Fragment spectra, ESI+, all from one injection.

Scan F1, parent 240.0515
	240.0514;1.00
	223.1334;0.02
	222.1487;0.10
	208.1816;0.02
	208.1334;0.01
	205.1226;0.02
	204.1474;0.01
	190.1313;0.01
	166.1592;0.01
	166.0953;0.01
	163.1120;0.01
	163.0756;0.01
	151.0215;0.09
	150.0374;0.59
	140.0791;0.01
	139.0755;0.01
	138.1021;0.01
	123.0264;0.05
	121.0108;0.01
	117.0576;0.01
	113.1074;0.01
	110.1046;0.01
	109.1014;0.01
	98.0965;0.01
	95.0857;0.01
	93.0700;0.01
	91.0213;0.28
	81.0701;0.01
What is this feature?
Tentative composition C11H14NOS2+. Estimated probability 0.57. tR 385 s.

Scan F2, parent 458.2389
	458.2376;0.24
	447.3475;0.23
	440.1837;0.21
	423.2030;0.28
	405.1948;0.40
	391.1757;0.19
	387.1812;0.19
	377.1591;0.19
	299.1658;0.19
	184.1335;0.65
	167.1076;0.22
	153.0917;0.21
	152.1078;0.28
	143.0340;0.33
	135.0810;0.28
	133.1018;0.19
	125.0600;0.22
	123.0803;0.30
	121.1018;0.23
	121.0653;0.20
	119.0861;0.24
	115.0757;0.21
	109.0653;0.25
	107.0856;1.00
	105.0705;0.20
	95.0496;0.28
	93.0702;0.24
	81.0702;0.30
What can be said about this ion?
Tentative composition C22H36NO9+. Estimated probability 0.57. tR 387 s.

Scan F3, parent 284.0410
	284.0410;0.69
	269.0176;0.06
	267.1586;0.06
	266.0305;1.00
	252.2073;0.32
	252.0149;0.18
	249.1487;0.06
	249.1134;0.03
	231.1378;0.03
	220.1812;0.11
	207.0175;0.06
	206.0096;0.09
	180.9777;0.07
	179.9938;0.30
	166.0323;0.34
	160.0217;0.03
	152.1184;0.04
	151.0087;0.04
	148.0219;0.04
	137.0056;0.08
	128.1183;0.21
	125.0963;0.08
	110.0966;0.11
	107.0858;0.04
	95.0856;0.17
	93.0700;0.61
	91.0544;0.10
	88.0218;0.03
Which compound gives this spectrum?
Neutral losses: H2O to 266.0305, CH4O to 252.0149. Tentative formulas, best first: C12H14NO3S2+ 0.72. If right, neutral C12H13NO3S2, [M+H]+. tR 387 s.

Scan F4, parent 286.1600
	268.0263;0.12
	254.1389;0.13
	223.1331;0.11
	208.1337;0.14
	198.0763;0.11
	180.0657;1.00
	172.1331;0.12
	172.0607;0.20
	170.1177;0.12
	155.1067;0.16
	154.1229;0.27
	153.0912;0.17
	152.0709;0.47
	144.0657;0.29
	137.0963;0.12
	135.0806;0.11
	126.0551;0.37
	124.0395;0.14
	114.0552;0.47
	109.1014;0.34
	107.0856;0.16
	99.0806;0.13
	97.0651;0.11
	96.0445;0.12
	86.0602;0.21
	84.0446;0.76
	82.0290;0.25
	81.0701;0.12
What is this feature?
Fragments with one fitting formula: 152.0709 C8H10NO2+, 126.0551 C6H8NO2+, 114.0552 C5H8NO2+, 109.1014 C8H13+, 84.0446 C4H6NO+. Often a marker: 84.0446 (glutamate or glutamine fragment); isomers are possible. tR 387 s.

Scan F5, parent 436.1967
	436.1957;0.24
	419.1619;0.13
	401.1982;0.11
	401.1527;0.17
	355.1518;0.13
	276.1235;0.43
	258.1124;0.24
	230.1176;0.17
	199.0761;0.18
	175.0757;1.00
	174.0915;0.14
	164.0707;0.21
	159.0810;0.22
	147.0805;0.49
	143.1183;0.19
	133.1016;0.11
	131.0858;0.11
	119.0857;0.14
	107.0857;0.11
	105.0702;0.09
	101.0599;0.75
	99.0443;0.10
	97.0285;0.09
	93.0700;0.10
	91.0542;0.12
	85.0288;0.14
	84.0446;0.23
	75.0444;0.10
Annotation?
Tentative composition C22H30NO8+. Estimated probability 0.75. tR 387 s.

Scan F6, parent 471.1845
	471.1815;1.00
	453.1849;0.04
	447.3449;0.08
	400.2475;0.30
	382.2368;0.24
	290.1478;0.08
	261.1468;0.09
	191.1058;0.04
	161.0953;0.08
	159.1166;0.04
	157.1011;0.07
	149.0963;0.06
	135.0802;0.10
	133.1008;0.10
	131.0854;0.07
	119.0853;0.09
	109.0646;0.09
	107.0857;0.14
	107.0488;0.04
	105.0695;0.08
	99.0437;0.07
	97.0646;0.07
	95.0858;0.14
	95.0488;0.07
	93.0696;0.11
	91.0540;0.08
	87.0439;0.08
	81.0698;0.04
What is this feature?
Fragments with one fitting formula: 135.0802 C9H11O+, 109.0646 C7H9O+, 107.0857 C8H11+, 95.0858 C7H11+, 93.0696 C7H9+. tR 389 s.

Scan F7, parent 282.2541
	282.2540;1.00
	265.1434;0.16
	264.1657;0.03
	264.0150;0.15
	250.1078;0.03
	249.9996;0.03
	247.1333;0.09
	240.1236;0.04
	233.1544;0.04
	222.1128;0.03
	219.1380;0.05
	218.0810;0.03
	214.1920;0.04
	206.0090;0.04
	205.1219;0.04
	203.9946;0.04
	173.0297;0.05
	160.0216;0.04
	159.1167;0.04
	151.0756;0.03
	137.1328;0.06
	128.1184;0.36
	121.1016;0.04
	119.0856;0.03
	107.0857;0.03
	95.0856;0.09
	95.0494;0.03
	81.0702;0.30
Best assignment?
Neutral losses: C5H8 to 214.1920. Fragments with one fitting formula: 137.1328 C10H17+, 128.1184 C6H14N3+, 121.1016 C9H13+, 95.0856 C7H11+, 81.0702 C6H9+. tR 392 s.

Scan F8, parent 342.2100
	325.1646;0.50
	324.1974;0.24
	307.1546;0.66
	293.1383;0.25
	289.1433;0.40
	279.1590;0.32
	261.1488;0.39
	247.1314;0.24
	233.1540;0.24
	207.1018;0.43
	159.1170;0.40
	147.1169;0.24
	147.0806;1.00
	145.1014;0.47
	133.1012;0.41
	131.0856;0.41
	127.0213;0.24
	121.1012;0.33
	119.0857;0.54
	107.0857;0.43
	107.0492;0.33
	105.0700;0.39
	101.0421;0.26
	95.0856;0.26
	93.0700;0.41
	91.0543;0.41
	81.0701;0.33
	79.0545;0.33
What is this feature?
Tentative composition C18H32NO3S+. Estimated probability 0.72. tR 392 s.

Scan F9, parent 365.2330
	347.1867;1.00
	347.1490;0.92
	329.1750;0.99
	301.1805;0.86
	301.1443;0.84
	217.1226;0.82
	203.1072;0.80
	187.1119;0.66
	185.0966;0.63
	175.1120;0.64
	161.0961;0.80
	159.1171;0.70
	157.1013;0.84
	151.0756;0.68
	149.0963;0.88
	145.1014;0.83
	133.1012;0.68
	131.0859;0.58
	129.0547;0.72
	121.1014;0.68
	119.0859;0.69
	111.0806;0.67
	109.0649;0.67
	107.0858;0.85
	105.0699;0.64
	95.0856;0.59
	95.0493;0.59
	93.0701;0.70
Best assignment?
Tentative composition C21H33O5+. Estimated probability 0.57. tR 393 s.
Structure candidates for C21H32O5 [M+H]+, most likely first: 20alpha-Dihydrocortisol, CC12CCC(=O)C=C1CCC1C2C(O)CC2(C)C1CCC2(O)C(O)CO 29% | something else 71%

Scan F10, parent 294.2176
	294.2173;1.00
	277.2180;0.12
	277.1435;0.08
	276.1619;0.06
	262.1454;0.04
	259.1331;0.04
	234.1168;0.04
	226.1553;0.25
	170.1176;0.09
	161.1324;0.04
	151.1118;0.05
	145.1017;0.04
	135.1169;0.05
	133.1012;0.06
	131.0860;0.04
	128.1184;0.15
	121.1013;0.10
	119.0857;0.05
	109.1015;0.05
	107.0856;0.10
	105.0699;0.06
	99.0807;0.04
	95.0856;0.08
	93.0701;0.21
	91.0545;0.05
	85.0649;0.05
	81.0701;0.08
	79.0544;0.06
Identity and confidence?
Neutral losses: C5H8 to 226.1553. Fragments with one fitting formula: 170.1176 C9H16NO2+, 128.1184 C6H14N3+, 121.1013 C9H13+, 107.0856 C8H11+, 93.0701 C7H9+. Tentative formulas, best first: C16H28N3O2+ 0.18. tR 394 s.

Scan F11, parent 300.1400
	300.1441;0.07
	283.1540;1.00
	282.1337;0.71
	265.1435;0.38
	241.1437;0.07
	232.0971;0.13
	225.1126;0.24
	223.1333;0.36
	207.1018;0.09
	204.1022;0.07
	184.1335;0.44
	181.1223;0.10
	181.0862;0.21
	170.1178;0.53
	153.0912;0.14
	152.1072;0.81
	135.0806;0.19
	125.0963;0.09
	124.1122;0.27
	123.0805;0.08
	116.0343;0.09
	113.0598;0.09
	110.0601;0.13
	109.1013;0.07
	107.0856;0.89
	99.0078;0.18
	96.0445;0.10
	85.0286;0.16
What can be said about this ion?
Fragments with one fitting formula: 170.1178 C9H16NO2+, 135.0806 C9H11O+, 124.1122 C8H14N+, 107.0856 C8H11+, 99.0078 C4H3O3+. tR 394 s.

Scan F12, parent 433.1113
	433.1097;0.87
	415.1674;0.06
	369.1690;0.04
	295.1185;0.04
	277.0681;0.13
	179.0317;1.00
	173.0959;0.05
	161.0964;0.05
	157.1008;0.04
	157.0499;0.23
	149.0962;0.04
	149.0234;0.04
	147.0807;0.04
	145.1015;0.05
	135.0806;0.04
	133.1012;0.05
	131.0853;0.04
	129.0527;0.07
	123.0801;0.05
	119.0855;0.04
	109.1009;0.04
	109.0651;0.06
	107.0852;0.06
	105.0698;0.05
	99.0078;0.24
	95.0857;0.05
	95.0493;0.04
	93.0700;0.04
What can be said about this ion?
Ion C19H22NaO10+, likely [M+Na]+ of C19H22O10; structure open. Estimated probability 0.90. tR 395 s.

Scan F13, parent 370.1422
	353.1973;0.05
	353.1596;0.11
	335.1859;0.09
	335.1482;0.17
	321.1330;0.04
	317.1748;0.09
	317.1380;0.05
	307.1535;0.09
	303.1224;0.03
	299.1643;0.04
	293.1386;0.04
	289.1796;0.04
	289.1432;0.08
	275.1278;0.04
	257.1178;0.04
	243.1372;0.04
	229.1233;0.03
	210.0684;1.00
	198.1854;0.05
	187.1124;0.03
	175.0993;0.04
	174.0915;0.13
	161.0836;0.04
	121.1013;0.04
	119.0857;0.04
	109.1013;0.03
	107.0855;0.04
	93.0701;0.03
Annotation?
Tentative composition C18H25ClNO5+. Estimated probability 0.58. tR 395 s.

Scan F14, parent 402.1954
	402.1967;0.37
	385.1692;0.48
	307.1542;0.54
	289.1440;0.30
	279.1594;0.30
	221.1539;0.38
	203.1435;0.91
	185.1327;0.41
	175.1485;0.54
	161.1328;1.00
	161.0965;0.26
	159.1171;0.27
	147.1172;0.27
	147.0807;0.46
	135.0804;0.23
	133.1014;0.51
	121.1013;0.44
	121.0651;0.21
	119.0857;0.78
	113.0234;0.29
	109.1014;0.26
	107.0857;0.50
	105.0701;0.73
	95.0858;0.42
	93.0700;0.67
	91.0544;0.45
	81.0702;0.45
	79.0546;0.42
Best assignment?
Neutral losses: NH3 to 385.1692. Fragments with one fitting formula: 161.1328 C12H17+, 133.1014 C10H13+, 119.0857 C9H11+, 105.0701 C8H9+, 93.0700 C7H9+. Tentative formulas, best first: C19H32NO6S+ 0.86. tR 397 s.

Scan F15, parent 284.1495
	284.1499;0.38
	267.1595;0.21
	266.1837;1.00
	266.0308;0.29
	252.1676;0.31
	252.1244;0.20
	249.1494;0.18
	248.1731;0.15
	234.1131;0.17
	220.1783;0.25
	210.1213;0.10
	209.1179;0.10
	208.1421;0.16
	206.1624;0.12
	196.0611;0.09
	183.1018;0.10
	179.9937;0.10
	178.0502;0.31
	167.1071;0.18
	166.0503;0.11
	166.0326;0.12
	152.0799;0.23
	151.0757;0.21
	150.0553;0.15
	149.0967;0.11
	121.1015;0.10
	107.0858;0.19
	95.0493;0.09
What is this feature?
Neutral losses: CH4O to 252.1244. The ion is C14H22NO5+. This scan alone may not settle the call. Much of the strong signal is not assigned to this ion. tR 400 s.

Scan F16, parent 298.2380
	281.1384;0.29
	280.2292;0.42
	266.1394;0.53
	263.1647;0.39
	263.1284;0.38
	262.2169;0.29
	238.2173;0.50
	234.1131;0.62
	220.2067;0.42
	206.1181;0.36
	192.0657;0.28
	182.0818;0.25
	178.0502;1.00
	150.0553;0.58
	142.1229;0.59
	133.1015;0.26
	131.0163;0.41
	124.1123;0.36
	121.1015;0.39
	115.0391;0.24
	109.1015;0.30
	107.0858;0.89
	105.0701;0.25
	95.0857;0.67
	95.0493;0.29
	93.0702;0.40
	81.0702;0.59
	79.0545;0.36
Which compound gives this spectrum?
Neutral losses: 2 H2O to 262.2169, C2H4O2 to 238.2173. The ion is C17H32NO3+. Estimated probability 0.95. tR 404 s.

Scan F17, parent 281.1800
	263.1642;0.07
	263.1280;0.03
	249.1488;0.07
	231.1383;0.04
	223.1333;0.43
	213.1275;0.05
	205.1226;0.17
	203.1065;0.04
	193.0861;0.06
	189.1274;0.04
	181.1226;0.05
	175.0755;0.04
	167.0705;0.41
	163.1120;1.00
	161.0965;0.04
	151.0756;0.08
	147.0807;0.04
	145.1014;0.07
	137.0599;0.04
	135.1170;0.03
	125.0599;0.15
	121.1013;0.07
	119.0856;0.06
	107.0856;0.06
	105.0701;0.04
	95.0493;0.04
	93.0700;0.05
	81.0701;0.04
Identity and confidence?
Fragments with one fitting formula: 145.1014 C11H13+, 121.1013 C9H13+, 119.0856 C9H11+, 107.0856 C8H11+. tR 406 s.

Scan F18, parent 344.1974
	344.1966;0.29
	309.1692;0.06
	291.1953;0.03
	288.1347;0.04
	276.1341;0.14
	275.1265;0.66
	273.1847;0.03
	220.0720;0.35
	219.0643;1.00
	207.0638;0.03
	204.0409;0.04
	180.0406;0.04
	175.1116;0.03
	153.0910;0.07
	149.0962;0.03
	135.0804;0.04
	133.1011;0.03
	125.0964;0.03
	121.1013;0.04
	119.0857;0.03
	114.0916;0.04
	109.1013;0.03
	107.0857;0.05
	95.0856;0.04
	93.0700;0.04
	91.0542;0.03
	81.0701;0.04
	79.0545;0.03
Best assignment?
Neutral losses: C5H8 to 276.1341. Fragments with one fitting formula: 107.0857 C8H11+. Tentative formulas, best first: C19H26N3O3+ 0.82. If right, neutral C19H25N3O3, [M+H]+. tR 407 s.

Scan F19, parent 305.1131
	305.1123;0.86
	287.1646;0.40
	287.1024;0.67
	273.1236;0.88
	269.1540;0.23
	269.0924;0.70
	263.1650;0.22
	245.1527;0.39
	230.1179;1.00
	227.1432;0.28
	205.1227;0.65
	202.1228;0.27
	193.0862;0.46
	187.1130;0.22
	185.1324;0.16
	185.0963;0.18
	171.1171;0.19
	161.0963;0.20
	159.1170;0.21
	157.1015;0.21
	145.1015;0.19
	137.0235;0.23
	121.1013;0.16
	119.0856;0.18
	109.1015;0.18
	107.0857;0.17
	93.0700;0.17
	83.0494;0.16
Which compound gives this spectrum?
Neutral losses: H2O to 287.1024, 2 H2O to 269.0924. Fragments with one fitting formula: 171.1171 C13H15+, 159.1170 C12H15+, 145.1015 C11H13+, 119.0856 C9H11+, 109.1015 C8H13+. Tentative formulas, best first: C15H17N2O5+ 0.83. If right, neutral C15H16N2O5, [M+H]+. tR 407 s.

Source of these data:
Source given for the study: environmental samples
Mass spectrometer: Q Exactive
Preparation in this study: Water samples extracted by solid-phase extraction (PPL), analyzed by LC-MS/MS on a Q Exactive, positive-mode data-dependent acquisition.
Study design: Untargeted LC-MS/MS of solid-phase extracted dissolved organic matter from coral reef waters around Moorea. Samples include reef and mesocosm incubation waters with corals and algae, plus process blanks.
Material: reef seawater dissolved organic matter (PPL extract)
Setting: coral reef, Moorea
Extract: solid-phase extraction (PPL)
Project: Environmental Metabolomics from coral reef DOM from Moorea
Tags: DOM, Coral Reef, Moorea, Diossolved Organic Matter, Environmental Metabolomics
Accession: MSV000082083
